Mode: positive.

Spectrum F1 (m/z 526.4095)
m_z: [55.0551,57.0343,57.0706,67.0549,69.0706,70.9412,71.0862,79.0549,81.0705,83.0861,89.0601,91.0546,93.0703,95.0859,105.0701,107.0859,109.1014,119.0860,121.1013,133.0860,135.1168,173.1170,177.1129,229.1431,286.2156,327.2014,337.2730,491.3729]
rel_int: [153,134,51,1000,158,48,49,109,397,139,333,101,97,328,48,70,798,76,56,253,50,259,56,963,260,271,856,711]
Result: Best ion formula, uncertain: C30H56NO6+. Energy setting: 27.5.
Annotated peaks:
- m/z 491.3729 C30H51O5+ loss of H2O + NH3
- m/z 337.2730 C21H37O3+
- m/z 229.1431 C12H21O4+
- m/z 173.1170 C9H17O3+
- m/z 135.1168 C10H15+
- m/z 121.1013 C9H13+
- m/z 119.0860 C9H11+
- m/z 109.1014 C8H13+
- m/z 107.0859 C8H11+
- m/z 105.0701 C8H9+
- m/z 95.0859 C7H11+
- m/z 93.0703 C7H9+
- m/z 91.0546 C7H7+
- m/z 83.0861 C6H11+
- m/z 81.0705 C6H9+
- m/z 79.0549 C6H7+
- m/z 71.0862 C5H11+
- m/z 69.0706 C5H9+
- m/z 67.0549 C5H7+
- m/z 57.0706 C4H9+
- m/z 57.0343 C3H5O+
- m/z 55.0551 C4H7+

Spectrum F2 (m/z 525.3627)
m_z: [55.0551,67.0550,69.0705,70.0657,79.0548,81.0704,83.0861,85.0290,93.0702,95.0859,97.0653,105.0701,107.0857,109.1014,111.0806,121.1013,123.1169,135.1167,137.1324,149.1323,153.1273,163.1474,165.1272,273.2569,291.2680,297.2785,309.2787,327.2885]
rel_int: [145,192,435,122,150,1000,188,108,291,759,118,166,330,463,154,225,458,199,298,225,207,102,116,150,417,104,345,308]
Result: Small ions: 149.1323 C11H17+, 137.1324 C10H17+, 135.1167 C10H15+, 123.1169 C9H15+, 121.1013 C9H13+, 111.0806 C7H11O+, 109.1014 C8H13+, 107.0857 C8H11+, 105.0701 C8H9+, 97.0653 C6H9O+, 95.0859 C7H11+, 93.0702 C7H9+, 85.0290 C4H5O2+, 83.0861 C6H11+, 81.0704 C6H9+, 79.0548 C6H7+, 70.0657 C4H8N+, 69.0705 C5H9+, 67.0550 C5H7+. Energy setting: 27.5.

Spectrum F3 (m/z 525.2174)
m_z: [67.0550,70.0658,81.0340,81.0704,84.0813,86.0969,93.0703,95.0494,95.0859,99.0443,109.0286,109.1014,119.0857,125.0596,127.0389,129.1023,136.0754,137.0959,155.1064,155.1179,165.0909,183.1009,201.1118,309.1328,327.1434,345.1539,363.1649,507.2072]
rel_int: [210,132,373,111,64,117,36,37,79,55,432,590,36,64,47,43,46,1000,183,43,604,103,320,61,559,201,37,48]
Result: Neutral losses: C6H12O6 to 345.1539, C12H20O10 to 201.1118. Small ions: 125.0596 C7H9O2+, 109.1014 C8H13+, 109.0286 C6H5O2+, 99.0443 C5H7O2+, 95.0859 C7H11+, 86.0969 C5H12N+, 84.0813 C5H10N+, 81.0704 C6H9+, 81.0340 C5H5O+, 70.0658 C4H8N+, 67.0550 C5H7+. Tentative formulas, best first: C23H33N4O10+ (score 0.10, explains 100%). Energy setting: 27.5.

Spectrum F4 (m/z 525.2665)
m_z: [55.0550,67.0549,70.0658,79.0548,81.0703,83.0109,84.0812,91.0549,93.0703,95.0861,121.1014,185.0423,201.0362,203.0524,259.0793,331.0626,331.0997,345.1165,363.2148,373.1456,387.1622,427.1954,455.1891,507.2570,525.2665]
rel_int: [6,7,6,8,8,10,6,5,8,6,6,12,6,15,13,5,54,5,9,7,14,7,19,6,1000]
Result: Neutral losses: H2O to 507.2570, C6H10O5 to 363.2148. Small ions: 121.1014 C9H13+, 95.0861 C7H11+, 93.0703 C7H9+, 91.0549 C7H7+, 84.0812 C5H10N+, 81.0703 C6H9+, 79.0548 C6H7+, 70.0658 C4H8N+, 67.0549 C5H7+. Energy setting: 27.5.

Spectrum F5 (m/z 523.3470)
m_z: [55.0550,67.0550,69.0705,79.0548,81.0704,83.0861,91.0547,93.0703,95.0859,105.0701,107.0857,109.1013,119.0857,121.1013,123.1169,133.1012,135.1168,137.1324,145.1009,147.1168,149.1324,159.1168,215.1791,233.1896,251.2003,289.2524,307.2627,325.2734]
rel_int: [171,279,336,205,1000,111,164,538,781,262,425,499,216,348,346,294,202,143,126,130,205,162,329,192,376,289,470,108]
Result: Tentative formulas, best first: C26H51O10+ (score 0.73, explains 90%). The first would be C26H50O10 as [M+H]+. Assuming C26H51O10+: assigned ions: 325.2734 C20H37O3+, 251.2003 C16H27O2+, 233.1896 C16H25O+, 215.1791 C16H23+, 159.1168 C12H15+, 149.1324 C11H17+, 147.1168 C11H15+, 145.1009 C11H13+, 137.1324 C10H17+, 135.1168 C10H15+, 133.1012 C10H13+, 123.1169 C9H15+, 121.1013 C9H13+, 119.0857 C9H11+, 109.1013 C8H13+, 107.0857 C8H11+, 105.0701 C8H9+, 95.0859 C7H11+, 93.0703 C7H9+, 91.0547 C7H7+, 83.0861 C6H11+, 81.0704 C6H9+, 79.0548 C6H7+, 69.0705 C5H9+, 67.0550 C5H7+, 55.0550 C4H7+. Energy setting: 27.5.

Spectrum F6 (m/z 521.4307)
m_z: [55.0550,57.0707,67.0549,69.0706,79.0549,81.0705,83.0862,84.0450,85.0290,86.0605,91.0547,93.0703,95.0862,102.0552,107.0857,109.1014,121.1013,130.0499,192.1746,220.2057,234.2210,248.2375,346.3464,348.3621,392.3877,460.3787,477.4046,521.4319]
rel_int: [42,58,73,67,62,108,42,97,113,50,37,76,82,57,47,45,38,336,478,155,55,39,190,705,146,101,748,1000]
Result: Best ion formula, uncertain: C31H57N2O4+. Estimated probability 0.83. Energy setting: 27.5.
Annotated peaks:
- m/z 521.4319 C31H57N2O4+ precursor
- m/z 477.4046 C29H53N2O3+ loss of C2H4O
- m/z 460.3787 C29H50NO3+ loss of C2H7NO
- m/z 392.3877 C26H50NO+
- m/z 348.3621 C24H46N+
- m/z 346.3464 C24H44N+
- m/z 248.2375 C17H30N+
- m/z 234.2210 C16H28N+
- m/z 220.2057 C15H26N+
- m/z 192.1746 C13H22N+
- m/z 130.0499 C5H8NO3+
- m/z 121.1013 C9H13+
- m/z 109.1014 C8H13+
- m/z 107.0857 C8H11+
- m/z 102.0552 C4H8NO2+
- m/z 95.0862 C7H11+
- m/z 93.0703 C7H9+
- m/z 91.0547 C7H7+
- m/z 86.0605 C4H8NO+
- m/z 85.0290 C4H5O2+
- m/z 84.0450 C4H6NO+
- m/z 83.0862 C6H11+
- m/z 81.0705 C6H9+
- m/z 79.0549 C6H7+
- m/z 69.0706 C5H9+
- m/z 67.0549 C5H7+
- m/z 57.0707 C4H9+
- m/z 55.0550 C4H7+

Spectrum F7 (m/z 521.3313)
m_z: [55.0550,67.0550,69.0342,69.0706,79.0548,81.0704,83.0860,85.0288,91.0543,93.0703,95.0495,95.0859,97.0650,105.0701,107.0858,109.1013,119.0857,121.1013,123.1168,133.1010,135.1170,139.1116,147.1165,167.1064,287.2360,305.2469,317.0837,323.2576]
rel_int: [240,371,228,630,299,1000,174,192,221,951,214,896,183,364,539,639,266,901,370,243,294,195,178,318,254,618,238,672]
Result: Small ions: 147.1165 C11H15+, 135.1170 C10H15+, 133.1010 C10H13+, 123.1168 C9H15+, 121.1013 C9H13+, 119.0857 C9H11+, 109.1013 C8H13+, 107.0858 C8H11+, 105.0701 C8H9+, 97.0650 C6H9O+, 95.0859 C7H11+, 95.0495 C6H7O+, 93.0703 C7H9+, 91.0543 C7H7+, 85.0288 C4H5O2+, 83.0860 C6H11+, 81.0704 C6H9+, 79.0548 C6H7+, 69.0706 C5H9+, 69.0342 C4H5O+, 67.0550 C5H7+, 55.0550 C4H7+. Possible markers: 91.0543 (benzyl or tropylium). Energy setting: 27.5.

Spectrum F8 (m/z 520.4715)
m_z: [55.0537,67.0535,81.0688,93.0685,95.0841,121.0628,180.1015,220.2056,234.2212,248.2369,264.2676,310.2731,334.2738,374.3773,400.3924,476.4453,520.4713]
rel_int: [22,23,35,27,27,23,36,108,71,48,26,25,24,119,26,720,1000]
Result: Best ion formula, uncertain: C33H62NO3+. Estimated probability 0.59. Energy setting: 27.5.
Annotated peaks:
- m/z 520.4713 C33H62NO3+ precursor
- m/z 476.4453 C31H58NO2+ loss of C2H4O
- m/z 374.3773 C26H48N+
- m/z 248.2369 C17H30N+
- m/z 234.2212 C16H28N+
- m/z 220.2056 C15H26N+
- m/z 180.1015 C10H14NO2+

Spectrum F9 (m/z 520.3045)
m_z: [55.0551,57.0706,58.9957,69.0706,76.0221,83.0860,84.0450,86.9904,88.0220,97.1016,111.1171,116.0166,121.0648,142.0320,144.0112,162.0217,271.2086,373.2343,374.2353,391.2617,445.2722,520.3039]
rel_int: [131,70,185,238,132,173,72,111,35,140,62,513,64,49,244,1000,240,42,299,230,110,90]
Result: Neutral losses: C5H7NO3 to 391.2617. Small ions: 121.0648 C8H9O+, 111.1171 C8H15+, 97.1016 C7H13+, 84.0450 C4H6NO+, 83.0860 C6H11+, 69.0706 C5H9+, 57.0706 C4H9+. Energy setting: 27.5.

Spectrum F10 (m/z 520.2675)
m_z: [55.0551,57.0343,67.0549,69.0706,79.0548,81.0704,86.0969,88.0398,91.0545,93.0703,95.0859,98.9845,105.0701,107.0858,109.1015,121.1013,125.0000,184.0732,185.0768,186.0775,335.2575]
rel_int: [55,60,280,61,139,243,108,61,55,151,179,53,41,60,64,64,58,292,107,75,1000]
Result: A weak lead: LPS 18:3, C24H42NO9P, [M+H]+. Estimated probability 0.51. Energy setting: 27.5.
Annotated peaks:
- m/z 335.2575 C21H35O3+
- m/z 184.0732 C5H15NO4P+
- m/z 125.0000 C2H6O4P+
- m/z 121.1013 C9H13+
- m/z 109.1015 C8H13+
- m/z 107.0858 C8H11+
- m/z 105.0701 C8H9+
- m/z 98.9845 H4O4P+
- m/z 95.0859 C7H11+
- m/z 93.0703 C7H9+
- m/z 91.0545 C7H7+
- m/z 88.0398 C3H6NO2+
- m/z 86.0969 C5H12N+
- m/z 81.0704 C6H9+
- m/z 79.0548 C6H7+
- m/z 69.0706 C5H9+
- m/z 67.0549 C5H7+
- m/z 57.0343 C3H5O+
- m/z 55.0551 C4H7+

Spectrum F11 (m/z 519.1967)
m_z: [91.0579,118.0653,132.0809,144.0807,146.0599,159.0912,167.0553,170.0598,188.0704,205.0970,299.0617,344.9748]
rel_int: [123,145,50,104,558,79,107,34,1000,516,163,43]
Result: Small ions: 159.0912 C10H11N2+, 144.0807 C10H10N+, 118.0653 C8H8N+. Energy setting: 27.5.

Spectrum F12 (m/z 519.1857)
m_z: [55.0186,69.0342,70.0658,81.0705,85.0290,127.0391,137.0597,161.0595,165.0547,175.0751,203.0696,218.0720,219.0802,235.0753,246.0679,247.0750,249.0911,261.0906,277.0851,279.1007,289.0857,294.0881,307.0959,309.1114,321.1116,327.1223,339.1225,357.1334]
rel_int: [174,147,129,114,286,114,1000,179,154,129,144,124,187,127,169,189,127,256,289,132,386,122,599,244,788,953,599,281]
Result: Neutral losses: C6H10O5 to 357.1334, C6H12O6 to 339.1225. Small ions: 127.0391 C6H7O3+, 85.0290 C4H5O2+, 81.0705 C6H9+, 70.0658 C4H8N+, 69.0342 C4H5O+, 55.0186 C3H3O+. Energy setting: 27.5.

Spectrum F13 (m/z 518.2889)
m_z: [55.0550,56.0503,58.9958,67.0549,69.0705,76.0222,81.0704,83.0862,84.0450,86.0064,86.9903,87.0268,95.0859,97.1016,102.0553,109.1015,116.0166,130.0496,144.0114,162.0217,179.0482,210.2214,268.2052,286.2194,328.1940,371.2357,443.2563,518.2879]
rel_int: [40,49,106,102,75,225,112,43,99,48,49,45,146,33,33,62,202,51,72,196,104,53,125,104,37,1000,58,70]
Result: Likely formula C24H43N3O7S ([M+H]+, ion C24H44N3O7S+). Likely class: Carboxylic acids and derivatives. Estimated probability 0.81. Energy setting: 27.5.
Annotated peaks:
- m/z 518.2879 C24H44N3O7S+ precursor
- m/z 443.2563 C22H39N2O5S+ loss of C2H5NO2
- m/z 371.2357 C19H35N2O3S+
- m/z 286.2194 C16H32NOS+
- m/z 268.2052 C19H26N+
- m/z 210.2214 C14H28N+
- m/z 179.0482 C5H11N2O3S+
- m/z 162.0217 C5H8NO3S+
- m/z 144.0114 C5H6NO2S+
- m/z 130.0496 C5H8NO3+
- m/z 116.0166 C4H6NOS+
- m/z 109.1015 C8H13+
- m/z 95.0859 C7H11+
- m/z 87.0268 C4H7S+
- m/z 86.9903 C3H3OS+
- m/z 86.0064 C3H4NS+
- m/z 84.0450 C4H6NO+
- m/z 83.0862 C6H11+
- m/z 81.0704 C6H9+
- m/z 76.0222 C2H6NS+
- m/z 69.0705 C5H9+
- m/z 67.0549 C5H7+
- m/z 58.9958 C2H3S+
- m/z 56.0503 C3H6N+
- m/z 55.0550 C4H7+
Chance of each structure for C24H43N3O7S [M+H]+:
- CCCCCCCCCCCCCC(=O)NC(CCC(=O)NC(CS)C(=O)NCC(=O)O)C(=O)O, p=0.21
- something else, p=0.79

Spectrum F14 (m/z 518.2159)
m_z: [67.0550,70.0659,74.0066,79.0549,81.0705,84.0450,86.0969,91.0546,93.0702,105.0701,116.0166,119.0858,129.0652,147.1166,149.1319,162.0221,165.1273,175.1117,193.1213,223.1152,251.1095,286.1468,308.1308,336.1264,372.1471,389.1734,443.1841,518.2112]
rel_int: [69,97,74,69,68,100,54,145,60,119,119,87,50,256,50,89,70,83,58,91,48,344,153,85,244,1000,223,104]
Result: Neutral losses: C2H5NO2 to 443.1841, C5H7NO3 to 389.1734. Small ions: 147.1166 C11H15+, 119.0858 C9H11+, 105.0701 C8H9+, 93.0702 C7H9+, 91.0546 C7H7+, 86.0969 C5H12N+, 84.0450 C4H6NO+, 81.0705 C6H9+, 79.0549 C6H7+. Tentative formulas, best first: C22H36N3O9S+ (score 0.17, explains 93%). Energy setting: 27.5.

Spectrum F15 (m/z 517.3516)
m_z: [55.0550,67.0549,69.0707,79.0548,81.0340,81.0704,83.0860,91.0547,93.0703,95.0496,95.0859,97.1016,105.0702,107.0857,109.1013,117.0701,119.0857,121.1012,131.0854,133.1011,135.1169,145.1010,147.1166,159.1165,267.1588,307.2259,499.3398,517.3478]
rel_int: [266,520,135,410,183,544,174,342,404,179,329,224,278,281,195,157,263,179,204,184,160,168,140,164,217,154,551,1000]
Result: Small ions: 159.1165 C12H15+, 147.1166 C11H15+, 145.1010 C11H13+, 135.1169 C10H15+, 133.1011 C10H13+, 131.0854 C10H11+, 121.1012 C9H13+, 119.0857 C9H11+, 117.0701 C9H9+, 109.1013 C8H13+, 107.0857 C8H11+, 105.0702 C8H9+, 97.1016 C7H13+, 95.0859 C7H11+, 95.0496 C6H7O+, 93.0703 C7H9+, 91.0547 C7H7+, 83.0860 C6H11+, 81.0704 C6H9+, 81.0340 C5H5O+, 79.0548 C6H7+, 67.0549 C5H7+. Possible markers: 91.0547 (benzyl or tropylium). Energy setting: 27.5.

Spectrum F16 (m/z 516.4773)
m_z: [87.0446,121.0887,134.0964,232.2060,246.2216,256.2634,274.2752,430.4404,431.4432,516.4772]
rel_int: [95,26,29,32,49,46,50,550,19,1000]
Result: Best ion formula, uncertain: C34H62NO2+. Estimated probability 0.59. Energy setting: 27.5.
Annotated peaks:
- m/z 516.4772 C34H62NO2+ precursor
- m/z 430.4404 C30H56N+ loss of C4H6O2
- m/z 274.2752 C16H36NO2+
- m/z 256.2634 C16H34NO+
- m/z 246.2216 C17H28N+
- m/z 232.2060 C16H26N+
- m/z 134.0964 C9H12N+
- m/z 87.0446 C4H7O2+

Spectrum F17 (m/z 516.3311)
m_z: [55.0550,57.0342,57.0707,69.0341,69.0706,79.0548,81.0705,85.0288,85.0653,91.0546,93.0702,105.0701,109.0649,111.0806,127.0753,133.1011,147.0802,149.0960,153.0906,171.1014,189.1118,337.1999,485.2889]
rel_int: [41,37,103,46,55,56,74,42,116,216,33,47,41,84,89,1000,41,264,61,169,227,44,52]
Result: Likely formula C30H42O6 ([M+NH4]+, ion C30H46NO6+). Estimated probability 0.75. Energy setting: 27.5.
Annotated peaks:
- m/z 485.2889 C29H41O6+ loss of CH5N
- m/z 189.1118 C9H17O4+
- m/z 171.1014 C9H15O3+
- m/z 153.0906 C9H13O2+
- m/z 149.0960 C10H13O+
- m/z 147.0802 C10H11O+
- m/z 133.1011 C10H13+
- m/z 127.0753 C7H11O2+
- m/z 111.0806 C7H11O+
- m/z 109.0649 C7H9O+
- m/z 105.0701 C8H9+
- m/z 91.0546 C7H7+
- m/z 85.0653 C5H9O+
- m/z 85.0288 C4H5O2+
- m/z 81.0705 C6H9+
- m/z 79.0548 C6H7+
- m/z 69.0706 C5H9+
- m/z 69.0341 C4H5O+
- m/z 57.0707 C4H9+
- m/z 55.0550 C4H7+

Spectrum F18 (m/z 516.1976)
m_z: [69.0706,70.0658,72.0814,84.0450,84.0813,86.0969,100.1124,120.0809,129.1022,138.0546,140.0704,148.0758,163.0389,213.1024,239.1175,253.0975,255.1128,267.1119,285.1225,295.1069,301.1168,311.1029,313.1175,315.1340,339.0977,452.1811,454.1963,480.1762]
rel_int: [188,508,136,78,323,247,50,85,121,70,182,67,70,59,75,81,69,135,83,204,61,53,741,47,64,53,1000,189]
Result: Small ions: 129.1022 C6H13N2O+, 120.0809 C8H10N+, 86.0969 C5H12N+, 84.0813 C5H10N+, 84.0450 C4H6NO+, 72.0814 C4H10N+, 70.0658 C4H8N+, 69.0706 C5H9+. Possible markers: 86.0969 (leucine or isoleucine immonium), 84.0813 (lysine or pipecolate immonium), 70.0658 (proline immonium). Tentative formulas, best first: C26H34N3O4S2+ (score 0.23, explains 100%); C25H30N3O9+ (score 0.21, explains 92%). Energy setting: 27.5.

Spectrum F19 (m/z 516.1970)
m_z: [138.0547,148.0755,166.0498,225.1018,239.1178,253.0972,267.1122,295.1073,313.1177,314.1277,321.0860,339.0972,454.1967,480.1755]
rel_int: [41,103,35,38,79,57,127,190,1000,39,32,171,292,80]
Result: Neutral losses: C8H13NO5 to 313.1177. Tentative formulas, best first: C25H30N3O9+ (score 0.58, explains 100%). The first would be C25H29N3O9 as [M+H]+. Assuming C25H30N3O9+: peaks explained: 480.1755 C25H26N3O7+, 454.1967 C24H28N3O6+, 339.0972 C18H15N2O5+, 313.1177 C17H17N2O4+, 295.1073 C17H15N2O3+, 267.1122 C16H15N2O2+, 253.0972 C15H13N2O2+, 239.1178 C15H15N2O+, 148.0755 C9H10NO+, 138.0547 C7H8NO2+. Energy setting: 27.5.

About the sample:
Organism listed for the study: Coriandrum sativum
Acquired on: Q Exactive
Title: Reference metabolome of Coriandrum sativum, several tissues, redundant spectra removed
